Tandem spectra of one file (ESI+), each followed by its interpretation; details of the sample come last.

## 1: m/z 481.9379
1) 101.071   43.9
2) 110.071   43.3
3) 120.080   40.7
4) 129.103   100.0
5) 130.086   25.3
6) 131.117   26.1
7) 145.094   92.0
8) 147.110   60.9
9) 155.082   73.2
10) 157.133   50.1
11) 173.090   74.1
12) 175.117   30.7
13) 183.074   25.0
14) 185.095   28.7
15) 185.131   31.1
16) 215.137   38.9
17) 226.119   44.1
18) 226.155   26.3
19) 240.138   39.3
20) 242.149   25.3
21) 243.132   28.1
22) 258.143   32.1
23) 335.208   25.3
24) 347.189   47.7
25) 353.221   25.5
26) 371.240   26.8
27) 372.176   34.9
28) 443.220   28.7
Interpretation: Small ions: 120.080 C8H10N+, 101.071 C4H9N2O+. Possible markers: 120.080 (phenylalanine immonium). It comes off at 4.0 min.

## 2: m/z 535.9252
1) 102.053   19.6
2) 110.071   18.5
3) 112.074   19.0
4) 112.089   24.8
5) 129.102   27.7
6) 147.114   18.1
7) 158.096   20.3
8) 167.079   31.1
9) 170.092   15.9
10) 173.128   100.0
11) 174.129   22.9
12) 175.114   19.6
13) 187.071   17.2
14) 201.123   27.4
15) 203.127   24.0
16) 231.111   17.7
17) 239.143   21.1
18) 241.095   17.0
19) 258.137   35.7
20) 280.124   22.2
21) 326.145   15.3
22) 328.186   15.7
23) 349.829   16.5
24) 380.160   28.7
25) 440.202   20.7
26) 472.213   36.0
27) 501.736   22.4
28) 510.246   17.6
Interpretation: Small ions: 158.096 C11H12N+. It comes off at 3.0 min.

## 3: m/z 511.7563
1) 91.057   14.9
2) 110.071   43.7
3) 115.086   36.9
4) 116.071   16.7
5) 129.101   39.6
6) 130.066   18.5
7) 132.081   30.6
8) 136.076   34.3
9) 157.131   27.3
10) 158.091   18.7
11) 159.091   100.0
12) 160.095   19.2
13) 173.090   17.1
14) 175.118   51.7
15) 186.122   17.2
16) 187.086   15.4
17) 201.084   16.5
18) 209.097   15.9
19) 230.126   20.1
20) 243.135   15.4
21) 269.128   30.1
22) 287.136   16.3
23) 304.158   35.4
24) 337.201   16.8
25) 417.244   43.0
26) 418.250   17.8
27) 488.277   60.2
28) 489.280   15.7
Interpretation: Small ions: 136.076 C8H10NO+, 132.081 C9H10N+, 116.071 C5H10NO2+, 115.086 C5H11N2O+. Possible markers: 136.076 (tyrosine immonium). It comes off at 3.8 min.

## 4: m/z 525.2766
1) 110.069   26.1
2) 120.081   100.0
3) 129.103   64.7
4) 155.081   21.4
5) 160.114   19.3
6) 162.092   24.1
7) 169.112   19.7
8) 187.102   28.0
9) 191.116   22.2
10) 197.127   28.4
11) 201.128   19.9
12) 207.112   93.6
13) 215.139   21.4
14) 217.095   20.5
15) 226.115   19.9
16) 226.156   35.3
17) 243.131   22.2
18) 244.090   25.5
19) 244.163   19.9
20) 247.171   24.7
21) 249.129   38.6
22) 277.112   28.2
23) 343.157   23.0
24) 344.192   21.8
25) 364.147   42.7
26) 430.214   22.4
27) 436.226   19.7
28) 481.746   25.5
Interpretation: Small ions: 120.081 C8H10N+. Possible markers: 120.081 (phenylalanine immonium). It comes off at 4.7 min.

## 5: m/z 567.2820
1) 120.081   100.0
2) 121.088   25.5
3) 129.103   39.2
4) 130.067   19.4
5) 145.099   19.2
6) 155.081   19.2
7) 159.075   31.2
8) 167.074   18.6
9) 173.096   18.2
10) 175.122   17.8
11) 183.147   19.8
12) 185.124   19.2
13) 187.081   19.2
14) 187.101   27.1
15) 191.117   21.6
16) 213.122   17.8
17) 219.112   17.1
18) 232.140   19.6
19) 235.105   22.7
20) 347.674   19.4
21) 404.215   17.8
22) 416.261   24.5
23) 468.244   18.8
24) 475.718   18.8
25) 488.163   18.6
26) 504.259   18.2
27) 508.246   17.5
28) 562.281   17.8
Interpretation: Small ions: 120.081 C8H10N+. Possible markers: 120.081 (phenylalanine immonium). It comes off at 4.9 min.

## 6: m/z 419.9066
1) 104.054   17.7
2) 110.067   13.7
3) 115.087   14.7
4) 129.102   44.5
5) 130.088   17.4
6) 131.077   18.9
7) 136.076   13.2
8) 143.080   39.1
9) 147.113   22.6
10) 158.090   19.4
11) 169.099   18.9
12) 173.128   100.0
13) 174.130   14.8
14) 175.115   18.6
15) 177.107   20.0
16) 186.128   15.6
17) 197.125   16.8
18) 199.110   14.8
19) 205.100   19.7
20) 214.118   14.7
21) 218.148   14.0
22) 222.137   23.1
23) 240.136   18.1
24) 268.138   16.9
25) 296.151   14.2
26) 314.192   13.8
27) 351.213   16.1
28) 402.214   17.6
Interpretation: Small ions: 136.076 C8H10NO+, 115.087 C5H11N2O+. It comes off at 2.8 min.

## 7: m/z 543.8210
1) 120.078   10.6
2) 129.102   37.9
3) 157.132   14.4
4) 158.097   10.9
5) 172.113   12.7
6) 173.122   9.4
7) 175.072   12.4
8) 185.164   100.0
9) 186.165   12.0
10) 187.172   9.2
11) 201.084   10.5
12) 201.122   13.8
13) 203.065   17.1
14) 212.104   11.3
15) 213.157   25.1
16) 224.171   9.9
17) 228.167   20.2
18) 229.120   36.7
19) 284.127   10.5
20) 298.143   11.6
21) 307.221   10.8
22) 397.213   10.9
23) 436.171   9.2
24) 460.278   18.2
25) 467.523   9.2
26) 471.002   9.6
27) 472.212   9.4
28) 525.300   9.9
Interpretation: Small ions: 172.113 C12H14N+, 158.097 C11H12N+. It comes off at 4.5 min.

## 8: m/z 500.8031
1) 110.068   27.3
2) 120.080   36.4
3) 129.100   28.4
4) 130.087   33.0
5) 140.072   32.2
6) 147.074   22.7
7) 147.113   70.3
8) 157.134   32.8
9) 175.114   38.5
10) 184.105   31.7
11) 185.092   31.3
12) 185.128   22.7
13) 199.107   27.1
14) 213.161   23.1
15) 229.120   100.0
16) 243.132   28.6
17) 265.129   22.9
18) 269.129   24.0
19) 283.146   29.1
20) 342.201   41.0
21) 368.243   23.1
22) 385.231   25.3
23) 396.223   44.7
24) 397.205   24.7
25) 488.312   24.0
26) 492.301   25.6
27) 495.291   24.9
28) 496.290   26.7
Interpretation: Small ions: 157.134 C8H17N2O+, 130.087 C6H12NO2+, 120.080 C8H10N+. Possible markers: 120.080 (phenylalanine immonium). It comes off at 4.1 min.

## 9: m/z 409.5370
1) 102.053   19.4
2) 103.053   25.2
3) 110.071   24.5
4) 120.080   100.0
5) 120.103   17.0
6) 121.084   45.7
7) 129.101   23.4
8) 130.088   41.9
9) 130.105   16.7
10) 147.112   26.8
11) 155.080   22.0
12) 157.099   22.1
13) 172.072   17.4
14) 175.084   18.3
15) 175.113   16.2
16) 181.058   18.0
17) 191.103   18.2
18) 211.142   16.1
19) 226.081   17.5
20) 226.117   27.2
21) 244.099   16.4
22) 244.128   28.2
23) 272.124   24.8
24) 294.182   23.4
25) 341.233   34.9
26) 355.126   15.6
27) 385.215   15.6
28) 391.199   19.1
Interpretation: Small ions: 120.080 C8H10N+. Possible markers: 120.080 (phenylalanine immonium). It comes off at 3.4 min.

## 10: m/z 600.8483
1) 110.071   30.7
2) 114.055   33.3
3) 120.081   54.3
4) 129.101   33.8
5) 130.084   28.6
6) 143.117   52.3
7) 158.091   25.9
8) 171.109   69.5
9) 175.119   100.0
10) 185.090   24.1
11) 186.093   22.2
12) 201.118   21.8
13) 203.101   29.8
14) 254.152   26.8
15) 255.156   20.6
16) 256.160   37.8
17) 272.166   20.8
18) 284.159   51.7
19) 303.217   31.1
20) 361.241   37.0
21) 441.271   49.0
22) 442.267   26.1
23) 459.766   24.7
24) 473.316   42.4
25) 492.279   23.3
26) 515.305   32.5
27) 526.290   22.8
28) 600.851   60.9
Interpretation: Small ions: 120.081 C8H10N+, 114.055 C5H8NO2+. Possible markers: 120.081 (phenylalanine immonium). It comes off at 3.9 min.

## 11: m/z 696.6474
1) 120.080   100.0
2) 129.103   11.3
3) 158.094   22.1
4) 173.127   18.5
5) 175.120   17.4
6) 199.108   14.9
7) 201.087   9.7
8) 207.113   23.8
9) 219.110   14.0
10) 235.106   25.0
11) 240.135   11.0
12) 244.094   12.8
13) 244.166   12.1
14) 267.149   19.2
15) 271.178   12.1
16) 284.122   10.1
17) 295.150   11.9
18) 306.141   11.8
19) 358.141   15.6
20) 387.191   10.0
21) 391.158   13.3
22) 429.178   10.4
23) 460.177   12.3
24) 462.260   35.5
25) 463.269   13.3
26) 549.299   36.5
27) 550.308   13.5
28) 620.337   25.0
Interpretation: Small ions: 120.080 C8H10N+. Possible markers: 120.080 (phenylalanine immonium). It comes off at 5.0 min.

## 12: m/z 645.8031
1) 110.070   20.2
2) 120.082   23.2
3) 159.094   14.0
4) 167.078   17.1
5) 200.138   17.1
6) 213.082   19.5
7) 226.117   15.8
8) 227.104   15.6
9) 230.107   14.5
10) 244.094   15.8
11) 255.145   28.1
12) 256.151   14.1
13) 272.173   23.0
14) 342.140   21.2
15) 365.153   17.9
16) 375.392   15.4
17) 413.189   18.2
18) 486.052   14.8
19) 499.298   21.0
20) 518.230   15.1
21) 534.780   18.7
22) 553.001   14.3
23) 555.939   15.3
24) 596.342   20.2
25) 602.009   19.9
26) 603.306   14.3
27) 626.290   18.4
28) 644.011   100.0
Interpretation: Small ions: 120.082 C8H10N+. Possible markers: 120.082 (phenylalanine immonium). It comes off at 3.4 min.

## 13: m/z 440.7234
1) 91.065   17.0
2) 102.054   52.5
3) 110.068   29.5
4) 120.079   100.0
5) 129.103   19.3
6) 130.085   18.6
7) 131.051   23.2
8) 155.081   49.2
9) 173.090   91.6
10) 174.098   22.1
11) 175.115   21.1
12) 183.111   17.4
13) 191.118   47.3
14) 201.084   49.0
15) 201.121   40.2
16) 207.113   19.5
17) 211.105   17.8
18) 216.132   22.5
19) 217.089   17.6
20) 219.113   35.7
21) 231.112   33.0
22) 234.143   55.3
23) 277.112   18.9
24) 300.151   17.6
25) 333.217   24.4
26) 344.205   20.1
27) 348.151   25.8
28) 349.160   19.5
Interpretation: Small ions: 102.054 C4H8NO2+. It comes off at 2.7 min.

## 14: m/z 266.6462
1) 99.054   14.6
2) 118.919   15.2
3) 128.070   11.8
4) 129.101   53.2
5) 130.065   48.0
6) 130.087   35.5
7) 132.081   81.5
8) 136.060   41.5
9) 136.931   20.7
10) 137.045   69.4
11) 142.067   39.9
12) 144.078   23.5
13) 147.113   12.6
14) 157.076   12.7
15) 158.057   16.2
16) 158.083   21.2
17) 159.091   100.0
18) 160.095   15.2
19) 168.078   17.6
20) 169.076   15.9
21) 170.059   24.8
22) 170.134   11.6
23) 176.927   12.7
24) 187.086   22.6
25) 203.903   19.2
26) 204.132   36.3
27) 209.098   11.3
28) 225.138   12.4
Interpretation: Unassigned. It comes off at 0.8 min.

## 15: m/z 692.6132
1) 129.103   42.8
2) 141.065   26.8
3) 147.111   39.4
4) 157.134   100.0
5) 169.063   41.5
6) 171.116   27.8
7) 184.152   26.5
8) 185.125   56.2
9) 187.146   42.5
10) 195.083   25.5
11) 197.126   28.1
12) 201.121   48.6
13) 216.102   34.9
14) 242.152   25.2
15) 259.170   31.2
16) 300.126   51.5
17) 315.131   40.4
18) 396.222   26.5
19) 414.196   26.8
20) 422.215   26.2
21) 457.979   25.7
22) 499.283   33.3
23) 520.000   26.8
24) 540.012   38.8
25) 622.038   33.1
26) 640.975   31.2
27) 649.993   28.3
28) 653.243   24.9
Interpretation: Small ions: 157.134 C8H17N2O+, 147.111 C6H15N2O2+. It comes off at 4.4 min.

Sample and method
Sample origin: Homo sapiens
Acquired on: maXis
This injection: material: gastrointestinal mucosal biopsy or stool; method: aqueous extract, maXis
Data set: Human dataset
